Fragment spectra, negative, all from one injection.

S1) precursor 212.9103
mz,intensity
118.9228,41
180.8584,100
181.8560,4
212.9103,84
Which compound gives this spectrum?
Likely inorganic or metal-containing ion. Confidence 0.80. The spectrum may be mixed. RT = 37.4 min Collision energy 21.5.

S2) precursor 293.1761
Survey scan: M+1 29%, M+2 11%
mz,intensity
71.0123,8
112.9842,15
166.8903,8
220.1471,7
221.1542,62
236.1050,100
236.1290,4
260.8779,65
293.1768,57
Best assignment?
Ion formula probably C17H25O4-. This spectrum alone may not be enough to confirm it. Confidence 0.84. RT = 37.4 min Collision energy 21.5.
Annotated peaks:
- 293.1768 C17H25O4- precursor
- 236.1050 C13H16O4-•
- 221.1542 C14H21O2- (C3H4O2 lost)

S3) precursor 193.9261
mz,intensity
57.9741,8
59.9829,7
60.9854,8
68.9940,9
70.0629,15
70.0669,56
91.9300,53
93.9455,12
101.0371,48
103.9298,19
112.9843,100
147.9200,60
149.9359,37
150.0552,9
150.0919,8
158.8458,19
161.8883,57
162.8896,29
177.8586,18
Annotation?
Likely inorganic or metal-containing ion. Confidence 0.80. The spectrum may be mixed. RT = 37.4 min Collision energy 21.5.

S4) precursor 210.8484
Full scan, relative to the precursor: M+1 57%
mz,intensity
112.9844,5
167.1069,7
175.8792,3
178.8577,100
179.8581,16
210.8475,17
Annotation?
Likely inorganic or metal-containing ion. Confidence 0.80. RT = 37.4 min Collision energy 21.5.

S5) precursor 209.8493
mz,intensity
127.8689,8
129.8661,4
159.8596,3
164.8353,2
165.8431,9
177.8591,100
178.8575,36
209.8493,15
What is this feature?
Likely inorganic or metal-containing ion. Confidence 0.80. RT = 37.4 min Collision energy 21.5.

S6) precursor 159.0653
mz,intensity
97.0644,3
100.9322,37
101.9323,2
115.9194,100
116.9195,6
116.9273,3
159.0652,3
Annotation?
Likely inorganic or metal-containing ion. Confidence 0.80. The spectrum may be mixed. RT = 37.4 min Collision energy 21.5.

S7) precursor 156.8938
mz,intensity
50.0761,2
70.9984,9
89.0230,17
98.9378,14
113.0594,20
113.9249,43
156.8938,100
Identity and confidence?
Likely inorganic or metal-containing ion. Confidence 0.80. The spectrum may be mixed. RT = 37.4 min Collision energy 21.5.

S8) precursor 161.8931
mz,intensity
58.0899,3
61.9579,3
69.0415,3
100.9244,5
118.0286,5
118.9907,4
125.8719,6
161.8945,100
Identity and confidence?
Likely inorganic or metal-containing ion. This scan alone may not settle the call. Confidence 0.78. The spectrum may be mixed. RT = 37.4 min Collision energy 21.5.

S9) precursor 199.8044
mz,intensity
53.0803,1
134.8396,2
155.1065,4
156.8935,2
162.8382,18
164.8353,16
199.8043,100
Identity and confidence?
Likely inorganic or metal-containing ion. This scan alone may not settle the call. Confidence 0.78. RT = 37.4 min Collision energy 21.5.

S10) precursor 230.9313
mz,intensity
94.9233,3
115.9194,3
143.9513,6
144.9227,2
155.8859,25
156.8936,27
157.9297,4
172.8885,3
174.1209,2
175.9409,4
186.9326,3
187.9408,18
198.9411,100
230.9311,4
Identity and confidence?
Likely inorganic or metal-containing ion. Confidence 0.80. RT = 37.4 min Collision energy 21.5.

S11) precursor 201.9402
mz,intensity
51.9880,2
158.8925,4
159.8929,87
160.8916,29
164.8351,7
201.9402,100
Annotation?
Likely inorganic or metal-containing ion. Confidence 0.80. RT = 37.4 min Collision energy 21.5.

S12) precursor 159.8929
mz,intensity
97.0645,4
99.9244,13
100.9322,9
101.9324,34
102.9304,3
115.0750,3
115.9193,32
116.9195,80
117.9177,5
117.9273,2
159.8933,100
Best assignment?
Likely inorganic or metal-containing ion. Confidence 0.80. The spectrum may be mixed. RT = 37.4 min Collision energy 21.5.

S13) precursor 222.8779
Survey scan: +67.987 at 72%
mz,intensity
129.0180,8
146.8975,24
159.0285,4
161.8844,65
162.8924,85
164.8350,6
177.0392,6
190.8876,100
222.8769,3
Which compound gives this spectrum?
Likely inorganic or metal-containing ion. Confidence 0.80. RT = 37.5 min Collision energy 21.5.

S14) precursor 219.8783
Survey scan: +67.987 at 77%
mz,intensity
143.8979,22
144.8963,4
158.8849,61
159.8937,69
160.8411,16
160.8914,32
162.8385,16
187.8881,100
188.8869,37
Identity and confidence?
Likely inorganic or metal-containing ion. Confidence 0.80. RT = 37.5 min Collision energy 21.5.

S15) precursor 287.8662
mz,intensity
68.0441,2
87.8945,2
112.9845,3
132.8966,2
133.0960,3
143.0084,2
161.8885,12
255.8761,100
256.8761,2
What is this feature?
Likely inorganic or metal-containing ion. This scan alone may not settle the call. Confidence 0.78. RT = 37.5 min Collision energy 21.5.

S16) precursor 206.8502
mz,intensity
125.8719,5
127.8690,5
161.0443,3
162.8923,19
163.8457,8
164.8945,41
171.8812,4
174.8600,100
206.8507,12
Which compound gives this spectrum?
Likely inorganic or metal-containing ion. Confidence 0.80. The spectrum may be mixed. RT = 37.5 min Collision energy 21.5.

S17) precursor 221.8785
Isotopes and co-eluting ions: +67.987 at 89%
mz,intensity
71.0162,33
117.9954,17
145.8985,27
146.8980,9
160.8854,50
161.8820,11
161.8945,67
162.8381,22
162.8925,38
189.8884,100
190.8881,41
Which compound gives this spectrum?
Likely inorganic or metal-containing ion. Confidence 0.80. RT = 37.5 min Collision energy 21.5.

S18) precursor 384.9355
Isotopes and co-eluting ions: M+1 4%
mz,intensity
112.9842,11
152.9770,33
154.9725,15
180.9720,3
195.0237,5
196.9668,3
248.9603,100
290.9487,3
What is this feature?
Likely inorganic or metal-containing ion. Confidence 0.80. RT = 37.5 min Collision energy 21.5.

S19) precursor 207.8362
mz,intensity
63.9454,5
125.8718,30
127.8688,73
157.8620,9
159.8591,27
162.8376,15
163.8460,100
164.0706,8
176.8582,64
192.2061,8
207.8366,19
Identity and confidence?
Likely inorganic or metal-containing ion. Confidence 0.80. The spectrum may be mixed. RT = 37.5 min Collision energy 21.5.

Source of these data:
Organism or sample type: Solanum lycopersicum
MS platform: Thermo Q Exactive Plus Orbitrap
Preparation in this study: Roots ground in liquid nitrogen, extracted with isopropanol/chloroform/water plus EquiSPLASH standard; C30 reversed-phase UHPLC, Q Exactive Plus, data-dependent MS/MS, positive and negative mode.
Sample: extract: isopropanol/chloroform/methanol lipid extraction; strain: Moneymaker; method: C30 reversed phase, negative mode; material: roots; treatment: control (no waterlogging)
Project: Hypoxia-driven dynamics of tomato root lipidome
